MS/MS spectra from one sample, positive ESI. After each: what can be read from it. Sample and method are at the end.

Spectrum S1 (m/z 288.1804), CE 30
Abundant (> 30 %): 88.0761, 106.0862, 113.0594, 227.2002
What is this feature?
Ion formula C14H26NO5+; adduct and structure open. A better scan would help confirm this. (p = 0.96) The spectrum may be mixed. tR 514 s.
Annotated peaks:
113.0594 C6H9O2+
106.0862 C4H12NO2+
88.0761 C4H10NO+

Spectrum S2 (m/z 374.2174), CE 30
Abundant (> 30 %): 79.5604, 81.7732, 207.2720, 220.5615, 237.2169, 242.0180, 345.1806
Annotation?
Tentative composition C18H32NO7+. A better scan would help confirm this. Some main peaks are unassigned, so the spectrum may be mixed. tR 515 s.

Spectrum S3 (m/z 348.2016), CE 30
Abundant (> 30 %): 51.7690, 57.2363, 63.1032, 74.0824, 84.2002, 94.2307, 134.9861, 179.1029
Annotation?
Tentative composition C16H30NO7+. This ion alone may not settle the call. Some main peaks are unassigned, so the spectrum may be mixed. tR 513 s.

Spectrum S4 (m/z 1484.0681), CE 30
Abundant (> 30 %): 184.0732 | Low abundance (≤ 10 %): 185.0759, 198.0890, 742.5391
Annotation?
Tentative composition C82H153N2O16P2+. tR 517 s.
Annotated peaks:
184.0732 C5H15NO4P+

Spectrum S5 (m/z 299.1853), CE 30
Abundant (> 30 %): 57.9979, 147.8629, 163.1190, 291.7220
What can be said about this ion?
Tentative composition C16H27O5+. This ion alone may not settle the call. Some main peaks are unassigned, so the spectrum may be mixed. The spectrum may be mixed. tR 515 s.

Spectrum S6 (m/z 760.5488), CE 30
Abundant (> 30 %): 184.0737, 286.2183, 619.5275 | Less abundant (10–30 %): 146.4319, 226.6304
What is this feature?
Tentative composition C41H79NO9P+. Likely class: Glycerophospholipids. (p = 0.85). tR 516 s.
Annotated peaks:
619.5275 C39H71O5+
184.0737 C5H15NO4P+

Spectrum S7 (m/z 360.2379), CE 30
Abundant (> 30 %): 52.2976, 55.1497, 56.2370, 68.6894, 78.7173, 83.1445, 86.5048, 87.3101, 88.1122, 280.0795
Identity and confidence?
Tentative composition C18H34NO6+. A better scan would help confirm this. Some main peaks are unassigned, so the spectrum may be mixed. tR 516 s.

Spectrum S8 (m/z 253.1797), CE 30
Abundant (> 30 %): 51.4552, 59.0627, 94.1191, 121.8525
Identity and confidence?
Tentative composition C15H25O3+. A better scan would help confirm this. Some main peaks are unassigned, so the spectrum may be mixed. tR 516 s.

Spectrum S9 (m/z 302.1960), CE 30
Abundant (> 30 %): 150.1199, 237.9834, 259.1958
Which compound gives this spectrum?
Ion formula C15H28NO5+; adduct and structure open. A better scan would help confirm this. Some main peaks are unassigned, so the spectrum may be mixed. tR 514 s.

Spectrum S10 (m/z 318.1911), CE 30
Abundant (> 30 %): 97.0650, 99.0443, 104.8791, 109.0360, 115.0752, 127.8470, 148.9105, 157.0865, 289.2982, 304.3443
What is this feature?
Tentative composition C15H28NO6+. A better scan would help confirm this. (p = 0.89). tR 514 s.
Annotated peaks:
157.0865 C8H13O3+
115.0752 C6H11O2+
99.0443 C5H7O2+
97.0650 C6H9O+

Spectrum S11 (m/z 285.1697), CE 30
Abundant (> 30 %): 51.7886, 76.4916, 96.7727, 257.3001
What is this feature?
Tentative composition C15H25O5+. This ion alone may not settle the call. Some main peaks are unassigned, so the spectrum may be mixed. tR 516 s.

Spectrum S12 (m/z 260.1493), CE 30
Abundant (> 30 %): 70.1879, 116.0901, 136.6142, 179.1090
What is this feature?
Tentative composition C12H22NO5+. A better scan would help confirm this. Some main peaks are unassigned, so the spectrum may be mixed. tR 516 s.

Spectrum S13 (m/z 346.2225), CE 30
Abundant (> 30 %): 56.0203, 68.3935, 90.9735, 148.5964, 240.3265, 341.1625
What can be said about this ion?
Tentative composition C17H32NO6+. A better scan would help confirm this. Some main peaks are unassigned, so the spectrum may be mixed. tR 512 s.

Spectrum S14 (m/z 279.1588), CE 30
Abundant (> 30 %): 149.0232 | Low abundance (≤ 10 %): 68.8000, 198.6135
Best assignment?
Likely formula C16H22O4 ([M+H]+, ion C16H23O4+). Likely class: Benzene and substituted derivatives. A better scan would help confirm this. (p = 0.72). tR 514 s.
Possible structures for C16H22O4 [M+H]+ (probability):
Dibutyl phthalate, CCCCOC(=O)c1ccccc1C(=O)OCCCC, p=0.23
Diisobutyl phthalate, CC(C)COC(=O)c1ccccc1C(=O)OCC(C)C, p=0.05
Octyl hydrogen phthalate, CCCCCCCCOC(=O)c1ccccc1C(=O)O, p=0.03
something else, p=0.69
Annotated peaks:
149.0232 C8H5O3+

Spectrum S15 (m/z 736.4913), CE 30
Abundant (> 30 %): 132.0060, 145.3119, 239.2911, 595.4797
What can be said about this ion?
Tentative composition C41H71NO8P+. tR 513 s.

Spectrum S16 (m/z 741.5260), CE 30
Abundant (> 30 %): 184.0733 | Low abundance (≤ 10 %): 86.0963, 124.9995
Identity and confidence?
Ion formula C41H75NO8P+; adduct and structure open. Likely class: Glycerophospholipids. The selected precursor is its M+1 isotope peak. (p = 0.96). tR 513 s.

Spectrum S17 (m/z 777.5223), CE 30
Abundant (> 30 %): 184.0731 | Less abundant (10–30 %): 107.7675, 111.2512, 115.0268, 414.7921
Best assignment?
Tentative composition C42H76NNaO8P+. The selected precursor is its M+1 isotope peak. (p = 0.66). tR 512 s.

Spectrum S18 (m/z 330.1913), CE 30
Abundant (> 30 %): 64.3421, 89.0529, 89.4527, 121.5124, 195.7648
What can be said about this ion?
Tentative composition C16H28NO6+. A better scan would help confirm this. Some main peaks are unassigned, so the spectrum may be mixed. tR 515 s.

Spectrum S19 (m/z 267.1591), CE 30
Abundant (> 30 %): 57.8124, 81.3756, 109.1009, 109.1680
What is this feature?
Tentative composition C15H23O4+. A better scan would help confirm this. Some main peaks are unassigned, so the spectrum may be mixed. tR 516 s.

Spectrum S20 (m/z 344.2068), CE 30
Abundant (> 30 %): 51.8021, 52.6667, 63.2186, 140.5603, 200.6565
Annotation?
Tentative composition C17H30NO6+. This ion alone may not settle the call. Some main peaks are unassigned, so the spectrum may be mixed. tR 513 s.

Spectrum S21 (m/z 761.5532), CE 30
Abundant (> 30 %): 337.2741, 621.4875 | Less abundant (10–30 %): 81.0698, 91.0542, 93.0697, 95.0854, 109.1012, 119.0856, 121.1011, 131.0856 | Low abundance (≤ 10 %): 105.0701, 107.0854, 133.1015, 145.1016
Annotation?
Tentatively the lipid PE 36:2;O (C41H78NO9P, [M+H]+). The selected precursor is its M+1 isotope peak. (p = 0.67). tR 516 s.

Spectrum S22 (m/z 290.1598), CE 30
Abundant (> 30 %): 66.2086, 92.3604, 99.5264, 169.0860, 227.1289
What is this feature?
Ion formula C13H24NO6+; adduct and structure open. A better scan would help confirm this. tR 513 s.

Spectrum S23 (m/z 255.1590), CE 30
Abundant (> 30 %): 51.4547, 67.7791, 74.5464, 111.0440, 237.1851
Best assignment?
Tentative composition C14H23O4+. A better scan would help confirm this. Some main peaks are unassigned, so the spectrum may be mixed. The spectrum may be mixed. tR 516 s.

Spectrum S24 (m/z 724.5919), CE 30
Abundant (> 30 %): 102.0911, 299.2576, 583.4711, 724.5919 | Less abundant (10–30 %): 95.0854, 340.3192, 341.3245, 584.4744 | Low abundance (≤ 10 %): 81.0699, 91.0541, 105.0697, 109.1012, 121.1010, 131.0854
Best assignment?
Tentative composition C42H79N2O7+. The selected precursor is its M+1 isotope peak. The spectrum may be mixed. tR 513 s.

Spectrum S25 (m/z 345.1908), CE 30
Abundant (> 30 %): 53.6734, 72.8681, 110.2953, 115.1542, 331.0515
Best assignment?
Tentative composition C17H29O7+. This ion alone may not settle the call. Some main peaks are unassigned, so the spectrum may be mixed. tR 515 s.

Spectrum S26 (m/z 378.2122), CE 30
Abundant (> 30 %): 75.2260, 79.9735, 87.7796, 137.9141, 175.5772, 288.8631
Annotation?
Tentative composition C17H32NO8+. A better scan would help confirm this. Some main peaks are unassigned, so the spectrum may be mixed. tR 513 s.

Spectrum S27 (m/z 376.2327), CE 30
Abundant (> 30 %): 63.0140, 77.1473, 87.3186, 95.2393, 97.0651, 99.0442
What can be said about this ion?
Tentative composition C18H34NO7+. Some main peaks are unassigned, so the spectrum may be mixed. tR 516 s.

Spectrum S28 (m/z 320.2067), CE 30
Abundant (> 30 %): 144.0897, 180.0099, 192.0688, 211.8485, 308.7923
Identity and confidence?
Tentative composition C15H30NO6+. This ion alone may not settle the call. Some main peaks are unassigned, so the spectrum may be mixed. tR 514 s.

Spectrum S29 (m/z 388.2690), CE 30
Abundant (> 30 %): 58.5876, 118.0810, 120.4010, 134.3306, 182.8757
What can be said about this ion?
Tentative composition C20H38NO6+. A better scan would help confirm this. Some main peaks are unassigned, so the spectrum may be mixed. tR 512 s.

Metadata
Species: Caenorhabditis elegans
Acquired on: Thermo Orbitrap ID-X Tribrid
Sample: time: day 1 adult; genotype: wild type; medium: NGM plates with OP50, 51 mM NaCl; method: positive mode lipidomics, C18; material: whole worms (day 1 adults); chromatography: Reversed phase; Thermo Accucore Vanquish C18+ UHPLC (100 x 2.1mm, 1.5um)
Data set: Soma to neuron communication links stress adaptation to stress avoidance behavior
